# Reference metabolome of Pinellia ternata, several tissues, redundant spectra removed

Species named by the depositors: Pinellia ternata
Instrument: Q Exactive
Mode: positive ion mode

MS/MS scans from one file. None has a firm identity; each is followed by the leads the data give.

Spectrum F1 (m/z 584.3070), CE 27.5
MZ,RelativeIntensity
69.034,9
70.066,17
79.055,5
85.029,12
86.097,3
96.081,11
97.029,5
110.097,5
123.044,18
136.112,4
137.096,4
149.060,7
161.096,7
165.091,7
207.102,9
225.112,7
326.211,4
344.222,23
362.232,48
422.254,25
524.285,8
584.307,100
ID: Tentative composition C29H46NO11+. Confidence 0.84.
Peak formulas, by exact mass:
- 584.307 precursor
- 524.285 C27H42NO9+ (loss of C2H4O2)
- 422.254 C23H36NO6+ (loss of C6H10O5)
- 362.232 C21H32NO4+
- 344.222 C21H30NO3+
- 326.211 C21H28NO2+
- 225.112 C12H17O4+
- 207.102 C12H15O3+
- 165.091 C10H13O2+
- 161.096 C11H13O+
- 149.060 C9H9O2+
- 137.096 C9H13O+
- 136.112 C9H14N+
- 123.044 C7H7O2+
- 110.097 C7H12N+
- 97.029 C5H5O2+
- 96.081 C6H10N+
- 86.097 C5H12N+
- 85.029 C4H5O2+
- 79.055 C6H7+
- 70.066 C4H8N+
- 69.034 C4H5O+

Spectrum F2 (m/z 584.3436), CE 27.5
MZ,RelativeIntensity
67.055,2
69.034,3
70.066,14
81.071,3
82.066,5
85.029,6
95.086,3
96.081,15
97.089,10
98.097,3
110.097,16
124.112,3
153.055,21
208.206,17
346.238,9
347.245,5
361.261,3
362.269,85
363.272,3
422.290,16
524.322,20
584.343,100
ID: Neutral losses: C2H4O2 to 524.322, C6H10O5 to 422.290. Candidate ion formulas, none certain: C30H50NO10+ 0.72. Under C30H50NO10+: assigned ions: 524.322 C28H46NO8+, 422.290 C24H40NO5+, 362.269 C22H36NO3+, 346.238 C21H32NO3+, 208.206 C14H26N+, 153.055 C8H9O3+, 85.029 C4H5O2+. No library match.

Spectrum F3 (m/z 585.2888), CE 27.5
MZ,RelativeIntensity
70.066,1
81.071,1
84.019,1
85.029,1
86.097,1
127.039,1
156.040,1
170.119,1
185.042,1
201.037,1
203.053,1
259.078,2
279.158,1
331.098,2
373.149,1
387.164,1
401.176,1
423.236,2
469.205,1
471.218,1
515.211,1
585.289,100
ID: Neutral losses: C6H10O5 to 423.236. Low-mass fragments fit 127.039 C6H7O3+. Formula: undetermined. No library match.
